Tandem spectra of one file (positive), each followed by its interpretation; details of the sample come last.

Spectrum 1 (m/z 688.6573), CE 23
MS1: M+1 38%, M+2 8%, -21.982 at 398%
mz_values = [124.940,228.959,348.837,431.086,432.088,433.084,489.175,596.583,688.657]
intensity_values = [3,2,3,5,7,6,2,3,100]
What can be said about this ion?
Ion formula C43H87NNaO3+; adduct and structure open. Another ion of the same compound would help confirm this. RT 9.7 min.

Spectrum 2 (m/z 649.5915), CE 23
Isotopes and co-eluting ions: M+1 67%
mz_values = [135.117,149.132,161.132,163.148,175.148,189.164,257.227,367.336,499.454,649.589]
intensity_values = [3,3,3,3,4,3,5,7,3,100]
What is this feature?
Tentative composition C45H77O2+. RT 9.2 min.
Assigned peaks: 135.117 C10H15+ | 149.132 C11H17+ | 161.132 C12H17+ | 163.148 C12H19+ | 175.148 C13H19+ | 189.164 C14H21+ | 257.227 C19H29+ | 367.336 C27H43+ | 649.589 precursor
Possible structures for C45H76O2 [M+H]+ (probability): SE 27:2/18:1, CCCCCCCCC=CCCCCCCCC(=O)OC1CCC2(C)C(=CCC3C2CCC2(C)C(C(C)CCC=C(C)C)CCC32)C1 23% | other 77%

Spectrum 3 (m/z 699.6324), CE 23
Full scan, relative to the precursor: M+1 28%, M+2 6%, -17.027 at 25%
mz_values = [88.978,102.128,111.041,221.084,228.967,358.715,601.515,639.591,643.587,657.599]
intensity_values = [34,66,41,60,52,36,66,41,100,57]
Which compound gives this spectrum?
Reads as inorganic or metal-containing ion. RT 8.8 min.

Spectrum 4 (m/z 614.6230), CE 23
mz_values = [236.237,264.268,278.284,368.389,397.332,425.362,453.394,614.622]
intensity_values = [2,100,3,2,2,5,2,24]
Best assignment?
Ion C42H80NO+, likely [M+H-2H2O]+ of C42H83NO3; structure open. The spectrum may be mixed. RT 9.3 min.
Assigned peaks: 264.268 C18H34N+ | 614.622 precursor

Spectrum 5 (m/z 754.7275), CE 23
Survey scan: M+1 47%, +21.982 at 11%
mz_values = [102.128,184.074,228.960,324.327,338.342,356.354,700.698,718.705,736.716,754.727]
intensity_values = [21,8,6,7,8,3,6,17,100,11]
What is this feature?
Likely the lipid Cer 47:0;O4 (C47H95NO5, [M+H]+). RT 9.8 min.
Assigned peaks: 102.128 C6H16N+ | 338.342 C22H44NO+ | 700.698 C47H90NO2+ (3 H2O lost) | 718.705 C47H92NO3+ (2 H2O lost) | 736.716 C47H94NO4+ (H2O lost) | 754.727 precursor

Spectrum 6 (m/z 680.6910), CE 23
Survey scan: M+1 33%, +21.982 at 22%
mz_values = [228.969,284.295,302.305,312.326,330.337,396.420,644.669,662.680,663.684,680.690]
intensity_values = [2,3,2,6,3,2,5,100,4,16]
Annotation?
Likely the lipid Cer 44:0;O2 (C44H89NO3, [M+H]+). RT 9.9 min.
Assigned peaks: 312.326 C20H42NO+ | 644.669 C44H86NO+ (2 H2O lost) | 662.680 C44H88NO2+ (H2O lost) | 680.690 precursor

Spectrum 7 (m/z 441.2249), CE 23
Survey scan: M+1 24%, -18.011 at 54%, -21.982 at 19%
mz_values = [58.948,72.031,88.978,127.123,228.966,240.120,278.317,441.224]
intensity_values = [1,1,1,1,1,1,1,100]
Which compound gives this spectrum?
Tentative composition C24H34NaO6+. Another ion of the same compound would help confirm this. RT 8.8 min.

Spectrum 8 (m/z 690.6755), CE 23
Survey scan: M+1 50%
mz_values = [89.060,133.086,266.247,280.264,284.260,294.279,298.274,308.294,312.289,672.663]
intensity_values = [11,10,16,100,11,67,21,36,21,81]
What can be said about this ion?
Tentatively the lipid Cer 45:2;O2 (C45H87NO3, [M+H]+). RT 9.2 min.
Assigned peaks: 266.247 C17H32NO+ | 280.264 C18H34NO+ | 294.279 C19H36NO+ | 298.274 C18H36NO2+ | 308.294 C20H38NO+ | 312.289 C19H38NO2+ | 672.663 C45H86NO2+ (H2O lost)

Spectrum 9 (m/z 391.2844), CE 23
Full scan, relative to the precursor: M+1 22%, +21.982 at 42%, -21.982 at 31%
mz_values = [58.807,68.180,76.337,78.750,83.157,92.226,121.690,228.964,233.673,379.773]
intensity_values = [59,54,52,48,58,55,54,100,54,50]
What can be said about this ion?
Tentative composition C24H39O4+. Another ion of the same compound would help confirm this. Some main peaks are unassigned, so the spectrum may be mixed. RT 9.6 min.

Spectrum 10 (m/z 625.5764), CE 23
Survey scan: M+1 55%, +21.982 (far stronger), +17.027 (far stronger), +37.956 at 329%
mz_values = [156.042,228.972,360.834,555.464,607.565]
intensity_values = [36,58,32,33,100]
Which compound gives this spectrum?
Tentative composition C39H77O5+. RT 9.4 min.

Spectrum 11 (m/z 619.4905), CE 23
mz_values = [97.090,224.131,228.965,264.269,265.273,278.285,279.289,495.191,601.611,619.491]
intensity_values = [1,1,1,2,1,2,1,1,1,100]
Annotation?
Tentative composition C36H68NaO6+. Another ion of the same compound would help confirm this. The spectrum may be mixed. RT 9.0 min.

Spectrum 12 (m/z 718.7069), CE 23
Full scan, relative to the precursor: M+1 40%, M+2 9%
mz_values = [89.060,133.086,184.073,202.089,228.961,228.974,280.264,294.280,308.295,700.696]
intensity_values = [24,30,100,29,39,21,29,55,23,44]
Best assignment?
Losses from the precursor: H2O to 700.696. No confident formula. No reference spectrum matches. RT 9.6 min.

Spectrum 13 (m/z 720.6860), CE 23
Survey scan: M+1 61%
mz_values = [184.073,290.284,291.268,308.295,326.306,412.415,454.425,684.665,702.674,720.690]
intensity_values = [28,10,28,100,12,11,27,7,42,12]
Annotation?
Ion C46H90NO4+, likely [M+H-H2O]+ of C46H91NO5; structure open. RT 9.1 min.
Assigned peaks: 184.073 C9H12O4+• | 290.284 C20H36N+ | 291.268 C20H35O+ | 308.295 C20H38NO+ | 326.306 C20H40NO2+ | 412.415 C26H54NO2+ | 454.425 C28H56NO3+ | 684.665 C46H86NO2+ (2 H2O lost) | 702.674 C46H88NO3+ (H2O lost) | 720.690 precursor

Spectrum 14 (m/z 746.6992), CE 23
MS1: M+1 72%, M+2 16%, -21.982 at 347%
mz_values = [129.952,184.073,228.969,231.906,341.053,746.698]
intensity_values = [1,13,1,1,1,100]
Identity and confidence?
Candidate ion formulas, none certain: C46H93NNaO4+ (score 0.14, explains 54%). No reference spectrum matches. RT 9.9 min.

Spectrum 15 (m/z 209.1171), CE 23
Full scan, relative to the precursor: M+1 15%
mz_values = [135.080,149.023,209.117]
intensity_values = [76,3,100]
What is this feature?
Ion C12H17O3+, likely [M+H]+ of C12H16O3; structure open. RT 8.7 min.
Assigned peaks: 135.080 C9H11O+ (C3H6O2 lost) | 209.117 precursor

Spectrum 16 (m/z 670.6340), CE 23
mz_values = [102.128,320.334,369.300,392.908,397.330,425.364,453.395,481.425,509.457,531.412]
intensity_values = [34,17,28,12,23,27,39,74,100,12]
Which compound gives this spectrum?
Candidate ion formulas, none certain: C41H84NO5+ (score 0.09, explains 11%). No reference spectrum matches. The spectrum may be mixed. RT 9.9 min.

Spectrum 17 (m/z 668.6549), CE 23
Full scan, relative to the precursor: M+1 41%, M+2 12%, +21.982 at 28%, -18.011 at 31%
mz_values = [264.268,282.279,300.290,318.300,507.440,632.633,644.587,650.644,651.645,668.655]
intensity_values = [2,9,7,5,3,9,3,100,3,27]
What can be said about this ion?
Tentatively the lipid Cer 42:0;O3 (C42H85NO4, [M+H]+). RT 9.0 min.
Assigned peaks: 282.279 C18H36NO+ | 300.290 C18H38NO2+ | 318.300 C18H40NO3+ | 632.633 C42H82NO2+ (2 H2O lost) | 650.644 C42H84NO3+ (H2O lost) | 668.655 precursor

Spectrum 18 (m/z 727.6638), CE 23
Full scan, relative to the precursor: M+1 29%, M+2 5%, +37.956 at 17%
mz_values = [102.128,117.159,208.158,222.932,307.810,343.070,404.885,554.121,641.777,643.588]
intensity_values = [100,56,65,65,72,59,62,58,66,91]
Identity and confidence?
Tentative composition C44H88NO6+. The selected precursor is its M+1 isotope peak. RT 9.6 min.

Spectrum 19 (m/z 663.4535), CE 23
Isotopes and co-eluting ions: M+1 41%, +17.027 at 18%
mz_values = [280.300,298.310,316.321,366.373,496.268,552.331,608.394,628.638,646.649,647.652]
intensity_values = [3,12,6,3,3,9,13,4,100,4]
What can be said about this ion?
Ion formula C42H64O4P+; adduct and structure open. This scan alone may not settle the call. Some main peaks are unassigned, so the spectrum may be mixed. RT 9.3 min.

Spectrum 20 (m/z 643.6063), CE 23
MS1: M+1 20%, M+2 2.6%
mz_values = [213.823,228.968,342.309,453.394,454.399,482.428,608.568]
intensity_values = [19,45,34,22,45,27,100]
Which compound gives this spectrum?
Ion formula C39H80NO5+; adduct and structure open. The selected precursor is its M+1 isotope peak. RT 9.4 min.

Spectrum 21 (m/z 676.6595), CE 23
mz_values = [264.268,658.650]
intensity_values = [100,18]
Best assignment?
Tentative composition C44H86NO3+. Likely class: Sphingolipids. The spectrum may be mixed. RT 9.3 min.
Assigned peaks: 264.268 C18H34N+ | 658.650 C44H84NO2+ (H2O lost)

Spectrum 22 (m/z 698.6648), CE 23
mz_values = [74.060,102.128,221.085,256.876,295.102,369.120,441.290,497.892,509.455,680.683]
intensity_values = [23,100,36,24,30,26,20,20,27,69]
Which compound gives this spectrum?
Tentative composition C43H88NO5+. The spectrum may be mixed. RT 9.4 min.

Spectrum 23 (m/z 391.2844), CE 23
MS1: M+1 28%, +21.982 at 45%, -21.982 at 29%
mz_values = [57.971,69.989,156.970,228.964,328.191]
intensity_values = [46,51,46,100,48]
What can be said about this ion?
Tentative composition C24H39O4+. Another ion of the same compound would help confirm this. Some main peaks are unassigned, so the spectrum may be mixed. RT 10.0 min.

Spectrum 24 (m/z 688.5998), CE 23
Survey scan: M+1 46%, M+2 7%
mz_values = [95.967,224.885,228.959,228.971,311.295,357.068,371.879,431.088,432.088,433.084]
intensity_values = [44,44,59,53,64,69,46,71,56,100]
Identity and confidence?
Ion formula C42H83KNO3+; adduct and structure open. Another ion of the same compound would help confirm this. Some main peaks are unassigned, so the spectrum may be mixed. RT 9.3 min.

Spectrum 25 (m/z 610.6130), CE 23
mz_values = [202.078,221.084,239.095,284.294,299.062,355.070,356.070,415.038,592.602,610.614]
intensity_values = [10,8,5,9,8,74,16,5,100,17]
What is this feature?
Tentatively the lipid Cer 39:0;O2 (C39H79NO3, [M+H]+). The spectrum may be mixed. RT 8.8 min.

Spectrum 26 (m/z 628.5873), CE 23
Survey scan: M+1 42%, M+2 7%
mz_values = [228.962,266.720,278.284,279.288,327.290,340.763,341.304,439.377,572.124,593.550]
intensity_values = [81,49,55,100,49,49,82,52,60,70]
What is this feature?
Tentative composition C38H78NO5+. Some main peaks are unassigned, so the spectrum may be mixed. RT 9.1 min.

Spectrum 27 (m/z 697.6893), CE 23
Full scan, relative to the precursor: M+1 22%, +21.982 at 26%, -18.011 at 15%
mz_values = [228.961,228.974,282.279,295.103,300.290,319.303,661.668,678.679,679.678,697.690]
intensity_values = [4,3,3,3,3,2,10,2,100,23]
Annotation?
Ion formula C44H90NO4+; adduct and structure open. The selected precursor is its M+1 isotope peak. RT 9.5 min.

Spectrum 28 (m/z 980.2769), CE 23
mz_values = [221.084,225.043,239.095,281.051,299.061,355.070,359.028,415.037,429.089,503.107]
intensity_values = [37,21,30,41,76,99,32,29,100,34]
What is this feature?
No confident formula. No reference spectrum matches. RT 9.5 min.

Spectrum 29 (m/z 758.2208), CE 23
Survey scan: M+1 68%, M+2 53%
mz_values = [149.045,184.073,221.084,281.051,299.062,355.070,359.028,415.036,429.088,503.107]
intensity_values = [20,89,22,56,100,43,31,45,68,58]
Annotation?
No confident formula. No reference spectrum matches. RT 9.1 min.

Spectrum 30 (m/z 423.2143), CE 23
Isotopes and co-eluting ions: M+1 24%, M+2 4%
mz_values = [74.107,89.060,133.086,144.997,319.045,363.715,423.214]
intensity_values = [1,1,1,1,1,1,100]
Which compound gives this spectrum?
Tentative composition C24H32NaO5+. Another ion of the same compound would help confirm this. RT 9.7 min.

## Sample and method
Source: Homo sapiens
Acquired on: Thermo Orbitrap Exploris 240
Preparation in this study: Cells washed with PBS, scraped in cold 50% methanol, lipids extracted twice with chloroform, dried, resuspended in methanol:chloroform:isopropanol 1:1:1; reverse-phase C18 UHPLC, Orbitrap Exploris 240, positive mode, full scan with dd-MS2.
Sample metadata: strain: HFF-hTERT fibroblasts; material: cultured fibroblast cells; treatment: HCMV infection (TB40/E-GFP); time: 24 hours post infection; chromatography: Reversed phase; Phenomenex Kinetex C18 (100 x 2.1mm,2.6um)
Study: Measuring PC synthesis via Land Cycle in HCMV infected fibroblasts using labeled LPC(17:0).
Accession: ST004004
